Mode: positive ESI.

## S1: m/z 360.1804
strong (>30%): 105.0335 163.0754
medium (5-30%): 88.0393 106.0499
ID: Tentatively Di(propylene glycol) dibenzoate, CC(COCC(C)OC(=O)c1ccccc1)OC(=O)c1ccccc1 (C20H22O5, [M+NH4]+). Class: Benzene and substituted derivatives. Elutes at 365 s.
Peaks:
  105.0335: C7H5O+
  163.0754: C10H11O2+
Possible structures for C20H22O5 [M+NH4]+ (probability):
  Di(propylene glycol) dibenzoate, CC(COCC(C)OC(=O)c1ccccc1)OC(=O)c1ccccc1 (0.51)
  2-(2-benzoyloxypropoxy)propyl benzoate, CC(COC(=O)c1ccccc1)OCC(C)OC(=O)c1ccccc1 (0.20)
  2-(1-benzoyloxypropan-2-yloxy)propyl benzoate, CC(COC(=O)c1ccccc1)OC(C)COC(=O)c1ccccc1 (0.11)
  3-(3-benzoyloxypropoxy)propyl benzoate, O=C(OCCCOCCCOC(=O)c1ccccc1)c1ccccc1 (0.05)
  other (0.13)

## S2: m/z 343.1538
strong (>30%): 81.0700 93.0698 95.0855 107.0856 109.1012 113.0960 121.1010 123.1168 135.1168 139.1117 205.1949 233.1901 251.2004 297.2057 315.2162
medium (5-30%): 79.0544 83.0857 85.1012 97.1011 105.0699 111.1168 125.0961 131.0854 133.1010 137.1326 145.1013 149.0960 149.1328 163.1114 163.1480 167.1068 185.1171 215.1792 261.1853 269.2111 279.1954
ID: Best ion formula, uncertain: C20H23O5+. A better scan would help confirm this. Elutes at 357 s.
Peaks:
  79.0544: C6H7+
  81.0700: C6H9+
  83.0857: C6H11+
  85.1012: C6H13+
  93.0698: C7H9+
  95.0855: C7H11+
  97.1011: C7H13+
  105.0699: C8H9+
  107.0856: C8H11+
  109.1012: C8H13+
  111.1168: C8H15+
  113.0960: C7H13O+
  123.1168: C9H15+
  131.0854: C10H11+
  133.1010: C10H13+
  135.1168: C10H15+
  137.1326: C10H17+
  139.1117: C9H15O+
  145.1013: C11H13+
  149.0960: C10H13O+
  149.1328: C11H17+
  163.1114: C11H15O+
  163.1480: C12H19+
  167.1068: C10H15O2+
  185.1171: C10H17O3+

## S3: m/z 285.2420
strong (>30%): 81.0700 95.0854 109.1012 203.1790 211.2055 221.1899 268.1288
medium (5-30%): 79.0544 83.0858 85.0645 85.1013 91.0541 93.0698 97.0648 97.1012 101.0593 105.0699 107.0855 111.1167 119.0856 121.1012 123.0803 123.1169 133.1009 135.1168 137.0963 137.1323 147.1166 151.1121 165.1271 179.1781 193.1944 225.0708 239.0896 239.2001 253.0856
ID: Likely formula C17H32O3 ([M+H]+, ion C17H33O3+). Elutes at 351 s.
Peaks:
  79.0544: C6H7+
  81.0700: C6H9+
  83.0858: C6H11+
  85.0645: C5H9O+
  85.1013: C6H13+
  91.0541: C7H7+
  93.0698: C7H9+
  95.0854: C7H11+
  97.0648: C6H9O+
  97.1012: C7H13+
  101.0593: C5H9O2+
  105.0699: C8H9+
  107.0855: C8H11+
  109.1012: C8H13+
  111.1167: C8H15+
  119.0856: C9H11+
  123.1169: C9H15+
  133.1009: C10H13+
  135.1168: C10H15+
  137.0963: C9H13O+
  137.1323: C10H17+
  147.1166: C11H15+
  151.1121: C10H15O+
  193.1944: C14H25+ (loss of C3H8O3)
  203.1790: C15H23+ (loss of C2H10O3)
  211.2055: C14H27O+ (loss of C3H6O2)
  221.1899: C15H25O+ (loss of C2H8O2)
  239.2001: C15H27O2+ (loss of C2H6O)

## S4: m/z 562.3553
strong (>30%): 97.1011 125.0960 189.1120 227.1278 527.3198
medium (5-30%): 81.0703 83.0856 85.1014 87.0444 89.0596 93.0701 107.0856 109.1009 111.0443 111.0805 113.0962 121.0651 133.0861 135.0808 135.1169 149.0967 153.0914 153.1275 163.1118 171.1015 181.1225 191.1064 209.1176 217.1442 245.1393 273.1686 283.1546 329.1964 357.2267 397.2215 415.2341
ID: Best ion formula, uncertain: C28H52NO10+. Elutes at 364 s.
Peaks:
  81.0703: C6H9+
  83.0856: C6H11+
  85.1014: C6H13+
  87.0444: C4H7O2+
  89.0596: C4H9O2+
  93.0701: C7H9+
  97.1011: C7H13+
  107.0856: C8H11+
  109.1009: C8H13+
  111.0443: C6H7O2+
  111.0805: C7H11O+
  113.0962: C7H13O+
  121.0651: C8H9O+
  133.0861: C6H13O3+
  135.1169: C10H15+
  149.0967: C10H13O+
  153.0914: C9H13O2+
  153.1275: C10H17O+
  163.1118: C11H15O+
  171.1015: C9H15O3+
  181.1225: C11H17O2+
  189.1120: C9H17O4+
  191.1064: C12H15O2+
  209.1176: C12H17O3+
  217.1442: C11H21O4+
  227.1278: C12H19O4+
  273.1686: C14H25O5+
  283.1546: C15H23O5+
  329.1964: C17H29O6+
  357.2267: C19H33O6+
  415.2341: C21H35O8+
  527.3198: C28H47O9+ (loss of H2O + NH3)

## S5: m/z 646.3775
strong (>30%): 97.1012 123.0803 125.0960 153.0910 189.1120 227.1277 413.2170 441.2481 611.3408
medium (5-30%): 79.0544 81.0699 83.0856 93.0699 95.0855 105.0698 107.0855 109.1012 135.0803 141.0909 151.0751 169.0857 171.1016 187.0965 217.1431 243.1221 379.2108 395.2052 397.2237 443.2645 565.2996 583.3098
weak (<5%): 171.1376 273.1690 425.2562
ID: Likely formula C32H52O12 ([M+NH4]+, ion C32H56NO12+). Elutes at 355 s.
Peaks:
  79.0544: C6H7+
  81.0699: C6H9+
  83.0856: C6H11+
  93.0699: C7H9+
  95.0855: C7H11+
  97.1012: C7H13+
  105.0698: C8H9+
  107.0855: C8H11+
  109.1012: C8H13+
  141.0909: C8H13O2+
  151.0751: C9H11O2+
  153.0910: C9H13O2+
  169.0857: C9H13O3+
  171.1016: C9H15O3+
  171.1376: C10H19O2+
  187.0965: C9H15O4+
  189.1120: C9H17O4+
  217.1431: C11H21O4+
  227.1277: C12H19O4+
  243.1221: C12H19O5+
  273.1690: C14H25O5+
  379.2108: C21H31O6+
  395.2052: C21H31O7+
  413.2170: C21H33O8+
  441.2481: C23H37O8+
  443.2645: C23H39O8+
  565.2996: C30H45O10+ (loss of C2H11NO2)
  583.3098: C30H47O11+ (loss of C2H9NO)
  611.3408: C32H51O11+ (loss of H2O + NH3)

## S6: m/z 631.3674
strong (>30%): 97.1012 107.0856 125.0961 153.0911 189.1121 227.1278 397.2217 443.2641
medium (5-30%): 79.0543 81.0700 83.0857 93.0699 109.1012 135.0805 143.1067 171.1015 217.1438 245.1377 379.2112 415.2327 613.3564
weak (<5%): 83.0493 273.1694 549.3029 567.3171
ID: Likely formula C32H54O12 ([M+H]+, ion C32H55O12+). Elutes at 359 s.
Peaks:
  79.0543: C6H7+
  81.0700: C6H9+
  83.0493: C5H7O+
  83.0857: C6H11+
  93.0699: C7H9+
  97.1012: C7H13+
  107.0856: C8H11+
  109.1012: C8H13+
  143.1067: C8H15O2+
  153.0911: C9H13O2+
  171.1015: C9H15O3+
  189.1121: C9H17O4+
  217.1438: C11H21O4+
  227.1278: C12H19O4+
  245.1377: C12H21O5+
  273.1694: C14H25O5+
  379.2112: C21H31O6+
  397.2217: C21H33O7+
  415.2327: C21H35O8+
  443.2641: C23H39O8+
  567.3171: C30H47O10+ (loss of C2H8O2)
  613.3564: C32H53O11+ (loss of H2O)

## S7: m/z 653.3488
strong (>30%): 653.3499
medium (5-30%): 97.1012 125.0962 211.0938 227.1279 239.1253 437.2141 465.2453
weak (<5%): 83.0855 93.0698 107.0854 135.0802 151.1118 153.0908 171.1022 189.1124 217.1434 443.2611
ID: Best ion formula, uncertain: C32H54NaO12+. Elutes at 359 s.
Peaks:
  83.0855: C6H11+
  93.0698: C7H9+
  97.1012: C7H13+
  107.0854: C8H11+
  151.1118: C10H15O+
  153.0908: C9H13O2+
  171.1022: C9H15O3+
  189.1124: C9H17O4+
  211.0938: C9H16NaO4+
  217.1434: C11H21O4+
  227.1279: C12H19O4+
  239.1253: C11H20NaO4+
  437.2141: C21H34NaO8+
  443.2611: C21H40NaO8+
  465.2453: C23H38NaO8+
  653.3499: C32H54NaO12+ (precursor)
Possible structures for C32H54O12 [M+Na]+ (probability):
  CCOC(=O)CCCCCCCC(=O)OCC(COC(=O)CCCCCCCC(=O)O)OC(=O)CCCCCCCC(=O)O (in silico) (0.11)
  other (0.89)

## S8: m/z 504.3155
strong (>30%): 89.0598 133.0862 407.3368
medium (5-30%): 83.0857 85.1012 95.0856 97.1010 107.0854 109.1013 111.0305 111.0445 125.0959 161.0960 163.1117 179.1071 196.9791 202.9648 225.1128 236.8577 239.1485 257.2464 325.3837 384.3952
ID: Small ions: 163.1117 C11H15O+, 133.0862 C6H13O3+, 111.0445 C6H7O2+, 109.1013 C8H13+, 107.0854 C8H11+, 97.1010 C7H13+, 95.0856 C7H11+, 89.0598 C4H9O2+, 85.1012 C6H13+, 83.0857 C6H11+. Formula: undetermined. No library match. Elutes at 363 s.

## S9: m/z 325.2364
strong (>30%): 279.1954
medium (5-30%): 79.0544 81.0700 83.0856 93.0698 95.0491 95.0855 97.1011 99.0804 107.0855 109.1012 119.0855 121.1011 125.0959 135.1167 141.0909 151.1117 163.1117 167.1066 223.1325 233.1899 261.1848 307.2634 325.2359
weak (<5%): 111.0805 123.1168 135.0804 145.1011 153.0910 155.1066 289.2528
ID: A weak lead: FA 17:3;O2 ethyl ester, C19H32O4, [M+H]+. Elutes at 349 s.
Peaks:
  79.0544: C6H7+
  81.0700: C6H9+
  83.0856: C6H11+
  93.0698: C7H9+
  95.0491: C6H7O+
  95.0855: C7H11+
  97.1011: C7H13+
  99.0804: C6H11O+
  107.0855: C8H11+
  109.1012: C8H13+
  111.0805: C7H11O+
  119.0855: C9H11+
  123.1168: C9H15+
  135.1167: C10H15+
  141.0909: C8H13O2+
  145.1011: C11H13+
  151.1117: C10H15O+
  153.0910: C9H13O2+
  155.1066: C9H15O2+
  163.1117: C11H15O+
  167.1066: C10H15O2+
  223.1325: C13H19O3+
  233.1899: C16H25O+ (loss of C3H8O3)
  261.1848: C17H25O2+ (loss of C2H8O2)
  279.1954: C17H27O3+ (loss of C2H6O)
  325.2359: C19H33O4+ (precursor)

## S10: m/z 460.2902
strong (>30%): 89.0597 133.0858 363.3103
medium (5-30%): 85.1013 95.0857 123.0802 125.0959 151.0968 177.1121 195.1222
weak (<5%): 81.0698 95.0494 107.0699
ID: Likely formula C23H38O8 ([M+NH4]+, ion C23H42NO8+). A better scan would help confirm this. Elutes at 359 s.
Peaks:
  81.0698: C6H9+
  85.1013: C6H13+
  89.0597: C4H9O2+
  95.0494: C6H7O+
  95.0857: C7H11+
  107.0699: C4H11O3+
  133.0858: C6H13O3+
  151.0968: C6H15O4+
  177.1121: C8H17O4+
  195.1222: C8H19O5+

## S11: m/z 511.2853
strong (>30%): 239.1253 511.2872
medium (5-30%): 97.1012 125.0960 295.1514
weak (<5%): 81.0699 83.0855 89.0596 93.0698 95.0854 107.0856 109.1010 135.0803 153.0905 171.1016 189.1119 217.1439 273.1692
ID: Best ion formula, uncertain: C25H44NaO9+. This ion alone may not settle the call. Elutes at 368 s.
Peaks:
  81.0699: C6H9+
  83.0855: C6H11+
  89.0596: C4H9O2+
  93.0698: C7H9+
  95.0854: C7H11+
  97.1012: C7H13+
  107.0856: C8H11+
  109.1010: C8H13+
  153.0905: C9H13O2+
  171.1016: C9H15O3+
  189.1119: C9H17O4+
  217.1439: C11H21O4+
  239.1253: C11H20NaO4+
  273.1692: C14H25O5+
  295.1514: C14H24NaO5+
  511.2872: C25H44NaO9+ (precursor)

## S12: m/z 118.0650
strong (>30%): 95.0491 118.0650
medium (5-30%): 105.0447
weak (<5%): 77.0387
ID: Best ion formula, uncertain: C8H8N+. Elutes at 364 s.

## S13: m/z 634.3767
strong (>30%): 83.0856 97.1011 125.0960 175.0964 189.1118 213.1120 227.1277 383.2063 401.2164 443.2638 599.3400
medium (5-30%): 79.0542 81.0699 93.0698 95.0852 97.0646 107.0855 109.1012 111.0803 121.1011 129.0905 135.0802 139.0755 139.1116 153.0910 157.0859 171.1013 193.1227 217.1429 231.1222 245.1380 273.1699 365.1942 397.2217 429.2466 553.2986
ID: Likely formula C31H52O12 ([M+NH4]+, ion C31H56NO12+). Elutes at 350 s.
Peaks:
  79.0542: C6H7+
  81.0699: C6H9+
  83.0856: C6H11+
  93.0698: C7H9+
  95.0852: C7H11+
  97.0646: C6H9O+
  97.1011: C7H13+
  107.0855: C8H11+
  109.1012: C8H13+
  111.0803: C7H11O+
  129.0905: C7H13O2+
  139.0755: C8H11O2+
  139.1116: C9H15O+
  153.0910: C9H13O2+
  157.0859: C8H13O3+
  171.1013: C9H15O3+
  175.0964: C8H15O4+
  189.1118: C9H17O4+
  193.1227: C12H17O2+
  213.1120: C11H17O4+
  217.1429: C11H21O4+
  227.1277: C12H19O4+
  231.1222: C11H19O5+
  245.1380: C12H21O5+
  273.1699: C14H25O5+
  383.2063: C20H31O7+
  397.2217: C21H33O7+
  401.2164: C20H33O8+
  429.2466: C22H37O8+
  443.2638: C23H39O8+
  553.2986: C29H45O10+ (loss of C2H11NO2)
  599.3400: C31H51O11+ (loss of H2O + NH3)

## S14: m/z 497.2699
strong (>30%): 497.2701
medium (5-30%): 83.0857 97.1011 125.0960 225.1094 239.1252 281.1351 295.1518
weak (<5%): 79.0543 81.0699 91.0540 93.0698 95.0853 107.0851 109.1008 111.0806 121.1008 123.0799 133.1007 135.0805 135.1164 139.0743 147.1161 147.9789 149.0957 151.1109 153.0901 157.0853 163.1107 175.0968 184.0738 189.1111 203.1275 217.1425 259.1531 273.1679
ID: Likely formula C24H42O9 ([M+Na]+, ion C24H42NaO9+). Elutes at 354 s.
Peaks:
  79.0543: C6H7+
  81.0699: C6H9+
  83.0857: C6H11+
  91.0540: C7H7+
  93.0698: C7H9+
  95.0853: C7H11+
  97.1011: C7H13+
  107.0851: C8H11+
  109.1008: C8H13+
  111.0806: C7H11O+
  133.1007: C10H13+
  135.1164: C10H15+
  139.0743: C8H11O2+
  147.1161: C11H15+
  149.0957: C10H13O+
  151.1109: C10H15O+
  153.0901: C9H13O2+
  157.0853: C8H13O3+
  163.1107: C11H15O+
  175.0968: C8H15O4+
  189.1111: C9H17O4+
  203.1275: C10H19O4+
  217.1425: C11H21O4+
  225.1094: C10H18NaO4+
  239.1252: C11H20NaO4+
  259.1531: C13H23O5+
  273.1679: C12H26NaO5+
  281.1351: C13H22NaO5+
  295.1518: C14H24NaO5+
  497.2701: C24H42NaO9+ (precursor)

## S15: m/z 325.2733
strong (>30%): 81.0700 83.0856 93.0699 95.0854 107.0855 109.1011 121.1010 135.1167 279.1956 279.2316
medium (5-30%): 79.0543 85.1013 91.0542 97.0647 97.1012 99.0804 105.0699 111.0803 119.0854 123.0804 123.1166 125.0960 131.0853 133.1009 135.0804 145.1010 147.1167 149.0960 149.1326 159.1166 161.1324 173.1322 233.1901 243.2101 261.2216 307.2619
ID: Likely formula C20H36O3 ([M+H]+, ion C20H37O3+). Elutes at 353 s.
Peaks:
  79.0543: C6H7+
  81.0700: C6H9+
  83.0856: C6H11+
  85.1013: C6H13+
  91.0542: C7H7+
  93.0699: C7H9+
  95.0854: C7H11+
  97.0647: C6H9O+
  97.1012: C7H13+
  99.0804: C6H11O+
  105.0699: C8H9+
  107.0855: C8H11+
  109.1011: C8H13+
  111.0803: C7H11O+
  119.0854: C9H11+
  123.1166: C9H15+
  131.0853: C10H11+
  133.1009: C10H13+
  135.1167: C10H15+
  145.1010: C11H13+
  147.1167: C11H15+
  149.0960: C10H13O+
  149.1326: C11H17+
  159.1166: C12H15+
  161.1324: C12H17+
  173.1322: C13H17+
  243.2101: C18H27+ (loss of C2H10O3)
  261.2216: C18H29O+ (loss of C2H8O2)
  279.2316: C18H31O2+ (loss of C2H6O)
  307.2619: C20H35O2+ (loss of H2O)

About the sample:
Source given for the study: Homo sapiens
Mass spectrometer: Q Exactive
This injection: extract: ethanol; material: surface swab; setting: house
Dataset: Homechem LCMS data
